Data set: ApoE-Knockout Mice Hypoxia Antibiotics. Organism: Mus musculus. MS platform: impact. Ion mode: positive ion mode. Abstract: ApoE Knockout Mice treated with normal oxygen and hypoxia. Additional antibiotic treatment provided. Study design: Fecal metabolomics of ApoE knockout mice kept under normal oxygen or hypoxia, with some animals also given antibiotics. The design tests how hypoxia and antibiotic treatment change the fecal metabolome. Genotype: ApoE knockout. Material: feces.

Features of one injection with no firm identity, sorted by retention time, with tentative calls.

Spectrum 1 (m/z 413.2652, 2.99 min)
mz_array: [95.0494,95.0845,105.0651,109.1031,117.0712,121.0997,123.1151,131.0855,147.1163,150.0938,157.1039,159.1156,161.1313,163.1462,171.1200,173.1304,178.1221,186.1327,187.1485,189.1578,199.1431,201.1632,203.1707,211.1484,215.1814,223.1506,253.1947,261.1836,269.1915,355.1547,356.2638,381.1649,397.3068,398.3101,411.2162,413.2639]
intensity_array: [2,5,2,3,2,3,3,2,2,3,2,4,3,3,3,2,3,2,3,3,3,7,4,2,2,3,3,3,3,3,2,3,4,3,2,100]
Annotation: Ion formula probably C24H38NaO4+.

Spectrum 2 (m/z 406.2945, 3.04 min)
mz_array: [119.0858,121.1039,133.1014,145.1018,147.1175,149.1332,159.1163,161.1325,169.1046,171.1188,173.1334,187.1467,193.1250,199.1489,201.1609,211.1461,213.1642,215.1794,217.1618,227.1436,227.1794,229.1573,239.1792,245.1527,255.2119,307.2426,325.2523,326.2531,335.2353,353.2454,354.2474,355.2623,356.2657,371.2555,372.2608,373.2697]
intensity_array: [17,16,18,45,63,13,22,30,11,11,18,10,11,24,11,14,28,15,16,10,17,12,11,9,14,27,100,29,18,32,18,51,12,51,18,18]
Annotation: Likely formula C24H36O4 ([M+NH4]+, ion C24H40NO4+). Class: Steroids and steroid derivatives. (p = 0.85).
Possible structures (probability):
- 3,12-Diketocholanic acid, CC(CCC(=O)O)C1CCC2C3CCC4CC(=O)CCC4(C)C3CC(=O)C12C as [M+NH4]+ 49%
- CC(CCC(N)=O)C1CCC2C3C(O)CC4CC(O)CCC4(C)C3CC(=O)C12C as [M+H]+ 4%
- 7,12-Dioxo-5beta-cholan-24-oic acid, CC(CCC(=O)O)C1CCC2C3C(=O)CC4CCCCC4(C)C3CC(=O)C12C as [M+NH4]+ 3%
- none of these 44%
Peaks:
- 371.2555: C24H35O3+ loss of H2O + NH3
- 353.2454: C24H33O2+ loss of 2 H2O + NH3
- 335.2353: C24H31O+ loss of H9NO3
- 325.2523: C23H33O+ loss of CH7NO3
- 307.2426: C23H31+ loss of CH9NO4
- 255.2119: C19H27+ loss of C5H13NO4
- 245.1527: C16H21O2+ loss of C8H19NO2
- 229.1573: C16H21O+ loss of C8H19NO3
- 227.1794: C17H23+ loss of C7H17NO4
- 215.1794: C16H23+ loss of C8H17NO4
- 213.1642: C16H21+ loss of C8H19NO4
- 199.1489: C15H19+
- 187.1467: C14H19+
- 161.1325: C12H17+
- 159.1163: C12H15+
- 149.1332: C11H17+
- 147.1175: C11H15+
- 145.1018: C11H13+
- 133.1014: C10H13+
- 119.0858: C9H11+

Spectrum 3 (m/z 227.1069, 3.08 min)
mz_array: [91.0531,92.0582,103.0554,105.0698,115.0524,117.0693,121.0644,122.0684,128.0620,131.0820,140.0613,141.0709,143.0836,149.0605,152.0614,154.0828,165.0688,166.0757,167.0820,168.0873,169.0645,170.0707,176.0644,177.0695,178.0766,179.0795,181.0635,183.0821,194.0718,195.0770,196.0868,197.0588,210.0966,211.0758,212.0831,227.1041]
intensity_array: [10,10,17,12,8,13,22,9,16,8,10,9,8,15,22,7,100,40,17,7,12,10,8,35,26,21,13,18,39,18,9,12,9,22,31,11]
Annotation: [M+H]+ of C15H14O2; best candidate, uncertain: Pinosylvin methyl ether, COc1cc(O)cc(C=Cc2ccccc2)c1. Class: Stilbenes. (p = 0.61).
Possible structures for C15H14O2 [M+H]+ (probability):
- Pinosylvin methyl ether, COc1cc(O)cc(C=Cc2ccccc2)c1 61%
- 5-methoxy-2-[(E)-2-phenylethenyl]phenol, COc1ccc(C=Cc2ccccc2)c(O)c1 6%
- none of these 33%
Peaks:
- 227.1041: C15H15O2+ (precursor)
- 212.0831: C14H12O2+•
- 211.0758: C14H11O2+ loss of CH4
- 197.0588: C13H9O2+ loss of C2H6
- 194.0718: C14H10O+•
- 181.0635: C13H9O+ loss of C2H6O
- 178.0766: C14H10+•
- 177.0695: C14H9+ loss of CH6O2
- 169.0645: C12H9O+ loss of C3H6O
- 165.0688: C13H9+ loss of C2H6O2
- 152.0614: C12H8+•
- 149.0605: C9H9O2+ loss of C6H6
- 140.0613: C11H8+•
- 128.0620: C10H8+•
- 121.0644: C8H9O+ loss of C7H6O
- 117.0693: C9H9+ loss of C6H6O2
- 105.0698: C8H9+ loss of C7H6O2
- 91.0531: C7H7+ loss of C8H8O2

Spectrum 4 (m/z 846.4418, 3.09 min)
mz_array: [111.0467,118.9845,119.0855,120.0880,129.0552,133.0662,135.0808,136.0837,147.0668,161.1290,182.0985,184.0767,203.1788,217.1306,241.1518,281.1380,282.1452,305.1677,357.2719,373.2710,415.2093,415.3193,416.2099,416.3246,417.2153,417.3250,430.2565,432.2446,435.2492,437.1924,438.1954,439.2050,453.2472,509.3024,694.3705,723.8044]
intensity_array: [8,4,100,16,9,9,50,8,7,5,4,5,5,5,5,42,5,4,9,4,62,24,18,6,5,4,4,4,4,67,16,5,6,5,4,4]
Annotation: Ion formula probably C48H64NO12+. This ion alone may not settle the call. (p = 0.69).
Peaks:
- 694.3705: C43H52NO7+ loss of C5H12O5
- 509.3024: C35H41O3+
- 453.2472: C24H37O8+
- 439.2050: C33H27O+
- 437.1924: C26H29O6+
- 432.2446: C17H38NO11+
- 430.2565: C25H36NO5+
- 415.3193: C27H43O3+
- 415.2093: C24H31O6+
- 373.2710: C24H37O3+
- 281.1380: C15H21O5+
- 203.1788: C15H23+
- 135.0808: C9H11O+
- 129.0552: C6H9O3+
- 119.0855: C9H11+

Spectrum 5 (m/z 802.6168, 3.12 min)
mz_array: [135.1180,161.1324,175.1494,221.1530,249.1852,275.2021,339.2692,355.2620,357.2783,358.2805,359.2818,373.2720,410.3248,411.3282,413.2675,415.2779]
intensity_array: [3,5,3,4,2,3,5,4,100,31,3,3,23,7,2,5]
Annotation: [2M+NH4]+ of C24H40O4; probably Deoxycholic acid, CC(CCC(=O)O)C1CCC2C3CCC4CC(O)CCC4(C)C3CC(O)C12C or a near isomer. This ion alone may not settle the call. (p = 0.79).
Peaks:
- 410.3248: C24H44NO4+
- 357.2783: C24H37O2+
- 355.2620: C24H35O2+
- 339.2692: C24H35O+
- 161.1324: C12H17+

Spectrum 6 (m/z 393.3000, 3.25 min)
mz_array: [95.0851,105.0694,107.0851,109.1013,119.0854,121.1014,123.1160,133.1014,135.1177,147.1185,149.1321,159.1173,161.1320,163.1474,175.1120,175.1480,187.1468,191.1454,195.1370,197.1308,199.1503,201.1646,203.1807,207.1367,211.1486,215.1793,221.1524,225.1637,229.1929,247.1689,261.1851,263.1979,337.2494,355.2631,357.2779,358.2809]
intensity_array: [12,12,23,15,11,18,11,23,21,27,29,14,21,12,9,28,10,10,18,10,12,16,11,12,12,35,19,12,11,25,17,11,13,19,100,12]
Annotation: Tentatively Deoxycholic acid, CC(CCC(=O)O)C1CCC2C3CCC4CC(O)CCC4(C)C3CC(O)C12C or a related isomer (C24H40O4, [M+H]+). (p = 0.68).
Possible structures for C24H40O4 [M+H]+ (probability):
- Deoxycholic acid, CC(CCC(=O)O)C1CCC2C3CCC4CC(O)CCC4(C)C3CC(O)C12C 37%
- Hyodeoxycholic acid, CC(CCC(=O)O)C1CCC2C3CC(O)C4CC(O)CCC4(C)C3CCC12C 11%
- ChenoDeoxyCholic acid, CC(CCC(=O)O)C1CCC2C3C(O)CC4CC(O)CCC4(C)C3CCC12C 11%
- CC(CCC(=O)O)C1CCC2C3CCC4CC(O)CCC4(C)C3C(O)CC12C 4%
- none of these 37%
Peaks:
- 357.2779: C24H37O2+ loss of 2 H2O
- 261.1851: C17H25O2+ loss of C7H16O2
- 247.1689: C16H23O2+ loss of C8H18O2
- 221.1524: C14H21O2+ loss of C10H20O2
- 215.1793: C16H23+ loss of C8H18O4
- 211.1486: C16H19+ loss of C8H22O4
- 207.1367: C13H19O2+ loss of C11H22O2
- 201.1646: C15H21+ loss of C9H20O4
- 195.1370: C12H19O2+ loss of C12H22O2
- 187.1468: C14H19+
- 175.1480: C13H19+
- 175.1120: C12H15O+
- 163.1474: C12H19+
- 161.1320: C12H17+
- 159.1173: C12H15+
- 149.1321: C11H17+
- 133.1014: C10H13+
- 123.1160: C9H15+
- 121.1014: C9H13+
- 119.0854: C9H11+
- 109.1013: C8H13+
- 107.0851: C8H11+
- 105.0694: C8H9+
- 95.0851: C7H11+

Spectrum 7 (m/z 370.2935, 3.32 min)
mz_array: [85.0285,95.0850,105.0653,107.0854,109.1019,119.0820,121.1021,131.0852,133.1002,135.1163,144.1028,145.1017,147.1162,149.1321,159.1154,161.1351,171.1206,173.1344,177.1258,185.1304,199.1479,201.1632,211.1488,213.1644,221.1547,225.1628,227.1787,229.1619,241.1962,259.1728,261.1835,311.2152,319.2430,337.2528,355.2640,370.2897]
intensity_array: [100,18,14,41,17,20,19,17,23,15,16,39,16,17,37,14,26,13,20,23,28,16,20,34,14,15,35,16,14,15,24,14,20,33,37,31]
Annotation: The ion is C21H40NO4+. A better scan would help confirm this.

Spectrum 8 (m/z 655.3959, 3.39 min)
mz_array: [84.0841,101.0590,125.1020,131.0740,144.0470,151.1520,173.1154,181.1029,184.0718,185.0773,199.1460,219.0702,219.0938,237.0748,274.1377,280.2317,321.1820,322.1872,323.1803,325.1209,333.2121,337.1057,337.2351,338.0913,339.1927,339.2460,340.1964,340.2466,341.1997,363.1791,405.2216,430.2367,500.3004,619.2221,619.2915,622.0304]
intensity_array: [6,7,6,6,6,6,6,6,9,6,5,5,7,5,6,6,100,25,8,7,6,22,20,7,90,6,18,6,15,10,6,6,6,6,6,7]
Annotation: Ion formula probably C40H56NaO6+. A better scan would help confirm this. (p = 0.74).
Peaks:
- 405.2216: C21H34NaO6+
- 321.1820: C20H26NaO2+
- 237.0748: C12H13O5+
- 185.0773: C7H14NaO4+
- 101.0590: C5H9O2+

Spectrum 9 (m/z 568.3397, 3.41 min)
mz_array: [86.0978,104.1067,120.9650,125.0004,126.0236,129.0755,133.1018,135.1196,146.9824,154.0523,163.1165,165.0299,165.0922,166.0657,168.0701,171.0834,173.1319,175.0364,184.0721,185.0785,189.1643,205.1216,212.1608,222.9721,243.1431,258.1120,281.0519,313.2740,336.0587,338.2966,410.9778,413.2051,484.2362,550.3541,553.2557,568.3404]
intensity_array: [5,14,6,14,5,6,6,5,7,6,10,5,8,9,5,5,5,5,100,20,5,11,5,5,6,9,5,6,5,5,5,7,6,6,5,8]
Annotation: Tentatively the lipid LPC 22:6 (C30H50NO7P, [M+H]+). (p = 0.50).
Peaks:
- 568.3404: C30H51NO7P+ (precursor)
- 313.2740: C19H37O3+
- 258.1120: C15H16NO3+
- 205.1216: C13H17O2+
- 189.1643: C14H21+
- 184.0721: C5H15NO4P+
- 175.0364: C3H12O6P+
- 173.1319: C13H17+
- 166.0657: C12H8N+
- 165.0299: C5H10O4P+
- 133.1018: C10H13+
- 125.0004: C2H6O4P+
- 104.1067: C5H14NO+

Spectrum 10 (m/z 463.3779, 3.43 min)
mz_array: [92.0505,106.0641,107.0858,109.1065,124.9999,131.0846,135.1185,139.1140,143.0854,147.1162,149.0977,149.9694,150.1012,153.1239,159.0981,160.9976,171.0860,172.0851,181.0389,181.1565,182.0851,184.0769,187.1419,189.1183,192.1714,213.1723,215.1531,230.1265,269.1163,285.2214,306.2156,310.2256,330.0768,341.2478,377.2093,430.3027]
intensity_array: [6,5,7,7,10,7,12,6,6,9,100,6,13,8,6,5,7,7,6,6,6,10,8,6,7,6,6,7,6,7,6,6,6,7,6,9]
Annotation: Ion formula probably C29H51O4+. Some main peaks are unassigned, so the spectrum may be mixed.

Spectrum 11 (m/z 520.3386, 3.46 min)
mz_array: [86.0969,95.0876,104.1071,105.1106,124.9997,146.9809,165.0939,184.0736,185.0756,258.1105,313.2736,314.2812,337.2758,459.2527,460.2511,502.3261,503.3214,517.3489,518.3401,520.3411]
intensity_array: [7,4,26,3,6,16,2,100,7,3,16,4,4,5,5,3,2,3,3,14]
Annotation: Tentatively the lipid LPC 18:2 (C26H50NO7P, [M+H]+). (p = 0.53).
Peaks:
- 520.3411: C26H51NO7P+ (precursor)
- 313.2736: C19H37O3+
- 184.0736: C5H15NO4P+
- 124.9997: C2H6O4P+
- 104.1071: C5H14NO+
- 86.0969: C5H12N+

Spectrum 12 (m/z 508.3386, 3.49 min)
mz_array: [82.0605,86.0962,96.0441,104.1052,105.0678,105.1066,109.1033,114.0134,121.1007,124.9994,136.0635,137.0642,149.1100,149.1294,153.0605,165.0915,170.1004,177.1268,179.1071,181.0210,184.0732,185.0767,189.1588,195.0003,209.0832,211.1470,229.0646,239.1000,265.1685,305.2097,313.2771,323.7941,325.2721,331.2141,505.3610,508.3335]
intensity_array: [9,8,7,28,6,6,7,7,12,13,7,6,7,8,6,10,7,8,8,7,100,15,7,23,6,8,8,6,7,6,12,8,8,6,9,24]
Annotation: Likely formula C25H50NO7P ([M+H]+, ion C25H51NO7P+). (p = 0.94).
Peaks:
- 508.3335: C25H51NO7P+ (precursor)
- 325.2721: C20H37O3+ loss of C5H14NO4P
- 313.2771: C22H35N+•
- 211.1470: C16H19+
- 184.0732: C5H15NO4P+
- 179.1071: C11H15O2+
- 177.1268: C12H17O+
- 165.0915: C10H13O2+
- 124.9994: C2H6O4P+
- 121.1007: C9H13+
- 96.0441: C5H6NO+
- 86.0962: C5H12N+

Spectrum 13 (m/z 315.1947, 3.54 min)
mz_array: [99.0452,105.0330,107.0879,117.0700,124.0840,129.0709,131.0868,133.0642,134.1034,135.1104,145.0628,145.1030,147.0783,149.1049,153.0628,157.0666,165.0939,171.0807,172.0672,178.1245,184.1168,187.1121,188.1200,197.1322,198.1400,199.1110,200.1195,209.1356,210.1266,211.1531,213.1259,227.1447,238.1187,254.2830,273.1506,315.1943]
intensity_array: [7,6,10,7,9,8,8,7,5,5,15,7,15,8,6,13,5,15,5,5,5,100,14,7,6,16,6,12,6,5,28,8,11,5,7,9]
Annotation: [M+H]+ of C20H26O3; probably CC(C)c1ccc2c(c1)C(=O)CC1C(C)(C(=O)O)CCCC21C or a near isomer. (p = 0.76).
Possible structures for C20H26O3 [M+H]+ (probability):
- CC(C)c1ccc2c(c1)C(=O)CC1C(C)(C(=O)O)CCCC21C 47%
- none of these 53%
Peaks:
- 315.1943: C20H27O3+ (precursor)
- 213.1259: C15H17O+ loss of C5H10O2
- 199.1110: C14H15O+ loss of C6H12O2
- 197.1322: C15H17+ loss of C5H10O3
- 188.1200: C13H16O+•
- 187.1121: C13H15O+ loss of C7H12O2
- 171.0807: C12H11O+ loss of C8H16O2
- 133.0642: C9H9O+ loss of C11H18O2
- 117.0700: C9H9+ loss of C11H18O3
- 105.0330: C7H5O+

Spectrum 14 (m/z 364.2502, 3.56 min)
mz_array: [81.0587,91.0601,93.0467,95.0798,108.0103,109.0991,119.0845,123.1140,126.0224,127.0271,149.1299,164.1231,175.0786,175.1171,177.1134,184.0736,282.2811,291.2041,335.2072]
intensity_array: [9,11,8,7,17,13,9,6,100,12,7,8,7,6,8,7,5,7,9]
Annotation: [M+H]+ of C18H37NO4S; probably Tau-C16:0, CCCCCCCCCCCCCCCC(=O)NCCS(=O)(=O)O or a near isomer. (p = 0.73).
Possible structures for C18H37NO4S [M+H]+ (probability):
- Tau-C16:0, CCCCCCCCCCCCCCCC(=O)NCCS(=O)(=O)O 31%
- none of these 69%
Peaks:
- 175.0786: C8H15O2S+ loss of C10H23NO2
- 126.0224: C2H8NO3S+
- 119.0845: C9H11+
- 108.0103: C2H6NO2S+

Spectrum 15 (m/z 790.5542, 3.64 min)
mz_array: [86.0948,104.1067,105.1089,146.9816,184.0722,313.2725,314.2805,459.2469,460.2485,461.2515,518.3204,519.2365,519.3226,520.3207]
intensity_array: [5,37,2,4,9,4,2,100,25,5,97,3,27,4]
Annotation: Tentatively the lipid PC 34:2;O2 (C42H80NO10P, [M+H]+). A better scan would help confirm this. (p = 0.52).
Peaks:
- 520.3207: C22H51NO10P+
- 459.2469: C23H40O7P+
- 313.2725: C19H37O3+
- 184.0722: C5H15NO4P+
- 104.1067: C5H14NO+

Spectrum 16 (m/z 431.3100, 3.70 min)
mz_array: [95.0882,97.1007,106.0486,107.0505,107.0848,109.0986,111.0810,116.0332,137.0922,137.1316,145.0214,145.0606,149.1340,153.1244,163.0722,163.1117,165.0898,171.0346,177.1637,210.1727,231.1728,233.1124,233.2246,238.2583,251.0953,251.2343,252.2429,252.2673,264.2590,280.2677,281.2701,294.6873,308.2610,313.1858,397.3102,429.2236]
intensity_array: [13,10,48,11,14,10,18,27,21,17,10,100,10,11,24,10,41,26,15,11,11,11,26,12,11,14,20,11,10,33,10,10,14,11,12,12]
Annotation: Likely formula C22H42N2O6 ([M+H]+, ion C22H43N2O6+). A better scan would help confirm this. (p = 0.90).
Possible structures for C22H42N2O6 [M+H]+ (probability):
- N-3-hydroxy-13-methyl-hexadecanoyl glycyl-serine, CC(C)CCCCCCCCCCCC(O)CC(=O)NCC(=O)NC(CO)C(=O)O 30%
- CCCC(C)CCCCCCCCCC(O)CC(=O)NCC(=O)NC(CO)C(=O)O 6%
- CCCCCCCCCCCCCCC(O)CC(=O)NCC(=O)NC(CO)C(=O)O (in silico) 6%
- none of these 58%
Peaks:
- 313.1858: C16H27NO5+•
- 252.2673: C17H34N+ loss of C5H9NO6
- 233.2246: C17H29+ loss of C5H14N2O6
- 233.1124: C9H17N2O5+ loss of C13H26O
- 231.1728: C16H23O+
- 177.1637: C13H21+
- 165.0898: C10H13O2+
- 163.1117: C11H15O+
- 145.0606: C5H9N2O3+
- 137.1316: C10H17+
- 137.0922: C4H13N2O3+
- 116.0332: C4H6NO3+
- 111.0810: C7H11O+
- 107.0848: C8H11+
- 106.0486: C3H8NO3+
- 97.1007: C7H13+
